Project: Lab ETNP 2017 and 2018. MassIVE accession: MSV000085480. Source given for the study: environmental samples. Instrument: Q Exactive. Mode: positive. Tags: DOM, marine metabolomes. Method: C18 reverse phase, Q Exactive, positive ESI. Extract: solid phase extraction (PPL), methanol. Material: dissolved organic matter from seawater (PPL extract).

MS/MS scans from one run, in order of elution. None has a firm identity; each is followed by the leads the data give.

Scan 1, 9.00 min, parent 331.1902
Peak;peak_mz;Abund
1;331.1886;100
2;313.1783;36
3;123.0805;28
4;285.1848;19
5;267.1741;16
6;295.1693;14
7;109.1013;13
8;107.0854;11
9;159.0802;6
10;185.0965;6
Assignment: Fragment formulas: 285.1848 C19H25O2+, 267.1741 C19H23O+, 123.0805 C8H11O+. Ion formula C20H27O4+; adduct and structure open. Estimated probability 1.00.
Possible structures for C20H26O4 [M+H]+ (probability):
- Sarcostolide C, CC1=CC(=O)CC2=CC(OC2=O)C(C(C)C)CC(=O)C(C)=CCC1 (19%)
- CC1=CC23OC2C(C)CC3C(=O)C2(C)C(=O)CC(C)(C)C2CC1=O (5%)
- something else (76%)

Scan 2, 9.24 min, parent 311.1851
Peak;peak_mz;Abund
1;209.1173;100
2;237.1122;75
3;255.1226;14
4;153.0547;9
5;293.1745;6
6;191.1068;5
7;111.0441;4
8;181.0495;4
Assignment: Peaks explained: 255.1226 C13H19O5+, 237.1122 C13H17O4+, 209.1173 C12H17O3+, 153.0547 C8H9O3+. C17H27O5+; most likely C17H26O5 as [M+H]+. No structure assigned. Estimated probability 0.83.

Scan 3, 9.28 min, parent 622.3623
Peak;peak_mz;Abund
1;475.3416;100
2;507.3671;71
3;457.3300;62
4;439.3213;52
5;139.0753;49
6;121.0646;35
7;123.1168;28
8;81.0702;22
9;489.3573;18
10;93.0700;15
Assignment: Main product ions: 475.3416 C29H47O5+, 457.3300 C29H45O4+, 439.3213 C29H43O3+, 139.0753 C8H11O2+, 123.1168 C9H15+, 121.0646 C8H9O+. Tentative composition C30H56NO10S+. Estimated probability 0.75.

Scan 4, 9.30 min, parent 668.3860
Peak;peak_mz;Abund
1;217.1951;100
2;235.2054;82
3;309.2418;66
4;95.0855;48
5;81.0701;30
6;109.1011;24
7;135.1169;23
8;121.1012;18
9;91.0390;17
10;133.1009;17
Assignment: Tentative composition C31H58NO14+.

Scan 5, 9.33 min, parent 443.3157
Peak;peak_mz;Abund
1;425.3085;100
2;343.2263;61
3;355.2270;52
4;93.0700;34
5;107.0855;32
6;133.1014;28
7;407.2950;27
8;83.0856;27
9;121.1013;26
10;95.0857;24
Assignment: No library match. No formula scored well. Mass differences fit 2 H2O to 407.2950. Fragments with one fitting formula: 133.1014 C10H13+, 107.0855 C8H11+, 93.0700 C7H9+.

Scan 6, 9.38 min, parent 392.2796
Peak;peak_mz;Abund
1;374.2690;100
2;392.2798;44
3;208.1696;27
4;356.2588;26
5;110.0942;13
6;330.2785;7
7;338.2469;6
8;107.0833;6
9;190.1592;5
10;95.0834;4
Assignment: C23H38NO4+; most likely C23H37NO4 as [M+H]+. No structure assigned. Estimated probability 0.87.

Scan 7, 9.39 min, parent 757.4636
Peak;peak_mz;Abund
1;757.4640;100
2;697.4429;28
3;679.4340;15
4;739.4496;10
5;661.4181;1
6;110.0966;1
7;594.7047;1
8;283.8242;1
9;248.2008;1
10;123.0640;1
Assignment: Fragment formulas: 697.4429 C40H61N2O8+, 679.4340 C40H59N2O7+, 110.0966 C7H12N+. C42H65N2O10+; most likely C42H64N2O10 as [M+H]+. No structure assigned. Estimated probability 0.73.
Possible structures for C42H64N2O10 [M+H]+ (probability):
- CNCCNCC1(O)C2OC(=O)C=C2C2C(CC3(O)C2(C)CCC2C3(O)CC3CC(C(C)C4CCCC4)CCC4C(O)CCC2(C=O)C34OC(C)=O)C1O (in silico) (5%)
- CNCCNCC1(O)C2OC(=O)C=C2C2C(CC3(OC(C)=O)C2(C)CCC2C3(O)CC3CC(C(C)C4CCCC4)CCC4C(O)CCC2(C=O)C34O)C1O (in silico) (3%)
- CNCCNCC1(O)C2OC(=O)C=C2C2C(CC3(O)C2(C)CCC2C3(O)CC3CC(C(C)C4CCCC4)CCC4C(OC(C)=O)CCC2(C=O)C34O)C1O (in silico) (3%)
- something else (89%)

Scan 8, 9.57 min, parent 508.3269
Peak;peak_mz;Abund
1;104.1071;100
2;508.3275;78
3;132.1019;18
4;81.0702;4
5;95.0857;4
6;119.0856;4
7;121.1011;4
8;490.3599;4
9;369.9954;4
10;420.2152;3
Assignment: Fragments: 132.1019 C6H14NO2+, 104.1071 C5H14NO+, 81.0702 C6H9+. Tentatively CCC=CCC=CCC=CCC=CCC=CCC(=O)OCC(O)COC(OCC[N+](C)(C)C)C(=O)[O-] or a related isomer (C28H45NO7, [M+H]+). Estimated probability 0.69.
Possible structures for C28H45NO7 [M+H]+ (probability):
- CCC=CCC=CCC=CCC=CCC=CCC(=O)OCC(O)COC(OCC[N+](C)(C)C)C(=O)[O-] (69%)
- something else (31%)

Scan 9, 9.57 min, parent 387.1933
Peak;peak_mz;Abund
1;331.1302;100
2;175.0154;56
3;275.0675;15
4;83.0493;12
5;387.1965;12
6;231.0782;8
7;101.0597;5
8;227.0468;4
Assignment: Fragments: 101.0597 C5H9O2+, 83.0493 C5H7O+. Tentative composition C21H27N2O5+.

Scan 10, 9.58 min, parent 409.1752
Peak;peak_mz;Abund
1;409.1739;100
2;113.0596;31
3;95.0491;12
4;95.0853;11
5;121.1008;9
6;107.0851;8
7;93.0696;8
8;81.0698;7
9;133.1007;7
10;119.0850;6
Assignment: Tentative composition C21H26N2NaO5+. This ion alone may not settle the call. Estimated probability 0.70.

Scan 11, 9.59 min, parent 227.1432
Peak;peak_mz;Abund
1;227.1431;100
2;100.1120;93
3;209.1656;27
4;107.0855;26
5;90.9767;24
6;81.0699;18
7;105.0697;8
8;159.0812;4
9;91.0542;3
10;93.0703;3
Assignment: Ion formula C16H19O+; adduct and structure open. This scan alone may not settle the call.

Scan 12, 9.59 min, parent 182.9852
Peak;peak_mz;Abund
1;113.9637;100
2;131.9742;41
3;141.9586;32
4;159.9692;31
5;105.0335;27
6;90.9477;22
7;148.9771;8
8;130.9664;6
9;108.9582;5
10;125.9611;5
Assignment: Reads as inorganic or metal-containing ion. Estimated probability 0.80.

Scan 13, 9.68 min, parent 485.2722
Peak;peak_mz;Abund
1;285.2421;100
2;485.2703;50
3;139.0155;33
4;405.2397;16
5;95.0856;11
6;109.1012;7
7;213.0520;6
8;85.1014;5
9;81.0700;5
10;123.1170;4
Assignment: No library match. Formula candidates: C23H42NaO9+ (90% of fragment height). Fragments with one fitting formula: 109.1012 C8H13+, 95.0856 C7H11+.

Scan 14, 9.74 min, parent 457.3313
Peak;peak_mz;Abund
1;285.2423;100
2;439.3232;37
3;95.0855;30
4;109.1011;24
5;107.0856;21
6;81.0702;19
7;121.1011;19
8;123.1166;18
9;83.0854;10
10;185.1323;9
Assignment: Ion formula C29H45O4+; adduct and structure open. This scan alone may not settle the call. Estimated probability 0.98.

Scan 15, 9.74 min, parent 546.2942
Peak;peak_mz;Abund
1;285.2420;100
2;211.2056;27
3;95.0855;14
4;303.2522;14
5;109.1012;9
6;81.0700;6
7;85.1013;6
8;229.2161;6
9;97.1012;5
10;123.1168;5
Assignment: A weak lead: SQMG 14:0, C23H44O11S, [M+NH4]+. Estimated probability 0.67.

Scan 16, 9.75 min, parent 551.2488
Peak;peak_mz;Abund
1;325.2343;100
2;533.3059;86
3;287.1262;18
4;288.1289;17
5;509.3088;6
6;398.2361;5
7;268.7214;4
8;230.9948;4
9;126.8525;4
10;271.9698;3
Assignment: Likely the lipid SQMG 14:0 (C23H44O11S, [M+Na]+). This scan alone may not settle the call. Estimated probability 0.71.

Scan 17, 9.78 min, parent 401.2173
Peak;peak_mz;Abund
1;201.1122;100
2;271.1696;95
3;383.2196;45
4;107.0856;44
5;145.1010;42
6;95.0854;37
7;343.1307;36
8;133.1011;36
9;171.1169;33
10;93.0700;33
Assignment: Ion formula C20H33O8+; adduct and structure open. This scan alone may not settle the call. Estimated probability 0.94.

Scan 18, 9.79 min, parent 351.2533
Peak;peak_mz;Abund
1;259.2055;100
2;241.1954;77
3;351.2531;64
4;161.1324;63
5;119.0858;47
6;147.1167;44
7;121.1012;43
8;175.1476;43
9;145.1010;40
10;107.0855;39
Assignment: Fragment formulas: 259.2055 C18H27O+, 241.1954 C18H25+. Likely the lipid MG 18:4 (C21H34O4, [M+H]+). Estimated probability 0.71.

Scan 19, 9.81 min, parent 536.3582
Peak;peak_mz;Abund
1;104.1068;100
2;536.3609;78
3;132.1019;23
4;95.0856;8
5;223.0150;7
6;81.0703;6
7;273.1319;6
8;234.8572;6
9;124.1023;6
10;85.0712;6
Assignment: Likely LDGCC 20:5, CCC=CCC=CCC=CCC=CCC=CCCCC(=O)OCC(O)COC(OCC[N+](C)(C)C)C(=O)[O-] or a close isomer (C30H49NO7, [M+H]+). This scan alone may not settle the call. Estimated probability 0.72.
Possible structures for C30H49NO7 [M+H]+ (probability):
- LDGCC 20:5, CCC=CCC=CCC=CCC=CCC=CCCCC(=O)OCC(O)COC(OCC[N+](C)(C)C)C(=O)[O-] (22%)
- something else (78%)

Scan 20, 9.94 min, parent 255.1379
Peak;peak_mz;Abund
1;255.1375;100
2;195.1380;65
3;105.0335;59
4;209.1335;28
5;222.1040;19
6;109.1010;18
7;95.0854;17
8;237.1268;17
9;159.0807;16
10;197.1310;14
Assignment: Fragments: 109.1010 C8H13+, 105.0335 C7H5O+, 95.0854 C7H11+. Ion formula C17H19O2+; adduct and structure open. Estimated probability 1.00.

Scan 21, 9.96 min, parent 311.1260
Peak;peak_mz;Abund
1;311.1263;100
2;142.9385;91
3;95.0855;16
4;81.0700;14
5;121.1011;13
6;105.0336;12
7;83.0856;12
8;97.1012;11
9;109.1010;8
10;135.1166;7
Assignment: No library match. Formula candidates: C13H28O2PS2+ (97% of fragment height). Fragments with one fitting formula: 121.1011 C9H13+, 95.0855 C7H11+, 81.0700 C6H9+.

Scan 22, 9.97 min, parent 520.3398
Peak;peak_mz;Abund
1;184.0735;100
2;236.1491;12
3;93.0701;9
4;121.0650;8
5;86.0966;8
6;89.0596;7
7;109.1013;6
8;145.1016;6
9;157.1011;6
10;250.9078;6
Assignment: A weak lead: LPC 18:2, C26H50NO7P, [M+H]+. Estimated probability 0.64.

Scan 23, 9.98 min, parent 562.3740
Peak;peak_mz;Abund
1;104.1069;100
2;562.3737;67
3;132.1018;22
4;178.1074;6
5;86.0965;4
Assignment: Tentatively LDGCC 22:6, CCC=CCC=CCC=CCC=CCC=CCC=CCCC(=O)OCC(O)COC(OCC[N+](C)(C)C)C(=O)[O-] or a related isomer (C32H51NO7, [M+H]+). Class: Glycerolipids. Estimated probability 0.66.
Possible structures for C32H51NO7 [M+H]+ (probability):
- LDGCC 22:6, CCC=CCC=CCC=CCC=CCC=CCC=CCCC(=O)OCC(O)COC(OCC[N+](C)(C)C)C(=O)[O-] (66%)
- CCC=CCC=CCC=CCC=CCC=CCC=CCCC(=O)OC(CO)COC(OCC[N+](C)(C)C)C(=O)[O-] (in silico) (3%)
- something else (31%)

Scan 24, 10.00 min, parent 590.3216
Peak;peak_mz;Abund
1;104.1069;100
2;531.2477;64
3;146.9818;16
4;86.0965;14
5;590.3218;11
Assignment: A weak lead: LPC 22:6, C30H50NO7P, [M+Na]+. Estimated probability 0.68.

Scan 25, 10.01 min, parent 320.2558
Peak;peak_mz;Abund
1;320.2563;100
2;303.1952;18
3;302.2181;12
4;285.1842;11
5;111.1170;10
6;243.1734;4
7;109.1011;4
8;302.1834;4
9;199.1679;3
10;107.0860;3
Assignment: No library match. No formula scored well. Fragments with one fitting formula: 111.1170 C8H15+, 109.1011 C8H13+, 107.0860 C8H11+.

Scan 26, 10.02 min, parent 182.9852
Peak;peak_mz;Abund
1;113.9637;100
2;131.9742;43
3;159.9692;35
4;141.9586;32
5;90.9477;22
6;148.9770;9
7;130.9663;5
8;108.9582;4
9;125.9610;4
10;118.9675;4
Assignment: Reads as iron adduct ion (FeC5H7N2O2+). Estimated probability 0.91.

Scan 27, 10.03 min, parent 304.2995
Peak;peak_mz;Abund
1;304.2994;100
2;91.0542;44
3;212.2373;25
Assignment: Assigned ions: 212.2373 C14H30N+, 91.0542 C7H7+. [M]+ of C21H38N: Benzododecinium, CCCCCCCCCCCC[N+](C)(C)Cc1ccccc1, or an isomer much like it. Class: Benzene and substituted derivatives. Estimated probability 0.97.
Possible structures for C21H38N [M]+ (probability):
- Benzododecinium, CCCCCCCCCCCC[N+](C)(C)Cc1ccccc1 (97%)
- something else (3%)

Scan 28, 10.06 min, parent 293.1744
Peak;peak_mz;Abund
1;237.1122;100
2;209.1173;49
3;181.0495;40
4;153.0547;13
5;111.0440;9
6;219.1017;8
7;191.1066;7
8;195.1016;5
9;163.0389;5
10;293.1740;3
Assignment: C17H25O4+; most likely C17H24O4 as [M+H]+. No structure assigned. Estimated probability 0.84.

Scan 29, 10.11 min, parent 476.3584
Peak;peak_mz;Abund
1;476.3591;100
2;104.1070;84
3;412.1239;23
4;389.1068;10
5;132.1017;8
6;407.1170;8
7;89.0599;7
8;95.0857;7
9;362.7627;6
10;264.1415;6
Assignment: Tentative composition C25H50NO7+. This scan alone may not settle the call. Estimated probability 0.71.
Possible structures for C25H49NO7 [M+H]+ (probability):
- CCCCCCCCCCCCCCC(=O)OCC(O)COC(OCC[N+](C)(C)C)C(=O)[O-] (29%)
- something else (71%)

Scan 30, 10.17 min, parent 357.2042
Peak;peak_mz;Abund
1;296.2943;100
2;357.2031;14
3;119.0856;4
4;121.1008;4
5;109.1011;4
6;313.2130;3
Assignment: Tentative composition C20H30NaO4+. This scan alone may not settle the call. Much of the strong signal is not assigned to this ion.

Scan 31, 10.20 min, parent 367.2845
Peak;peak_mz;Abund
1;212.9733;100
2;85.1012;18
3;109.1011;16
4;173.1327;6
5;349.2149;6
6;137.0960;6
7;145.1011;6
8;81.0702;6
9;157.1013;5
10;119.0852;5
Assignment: Ion formula C22H39O4+; adduct and structure open. This scan alone may not settle the call. Much of the strong signal is not assigned to this ion.

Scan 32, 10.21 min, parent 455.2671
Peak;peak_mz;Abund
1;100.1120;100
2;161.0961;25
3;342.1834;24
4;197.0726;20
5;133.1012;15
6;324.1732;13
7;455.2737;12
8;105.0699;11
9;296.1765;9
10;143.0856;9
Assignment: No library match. No formula scored well. Fragments with one fitting formula: 133.1012 C10H13+, 105.0699 C8H9+, 100.1120 C6H14N+.

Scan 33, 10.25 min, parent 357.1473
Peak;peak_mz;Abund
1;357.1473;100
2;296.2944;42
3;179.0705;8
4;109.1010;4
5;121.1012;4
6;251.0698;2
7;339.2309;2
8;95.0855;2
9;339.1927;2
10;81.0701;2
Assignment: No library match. No formula scored well. Fragments with one fitting formula: 121.1012 C9H13+, 109.1010 C8H13+, 95.0855 C7H11+.

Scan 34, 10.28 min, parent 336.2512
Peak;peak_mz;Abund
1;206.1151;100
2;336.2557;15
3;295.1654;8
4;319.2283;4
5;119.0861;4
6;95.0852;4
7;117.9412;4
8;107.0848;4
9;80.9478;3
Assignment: Peaks explained: 206.1151 C10H17NNaO2+, 119.0861 C9H11+. Tentative composition C18H35NNaO3+. Estimated probability 0.78.
Possible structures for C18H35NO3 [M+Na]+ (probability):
- N-palmitoylglycine, CCCCCCCCCCCCCCCC(=O)NCC(=O)O (47%)
- something else (53%)
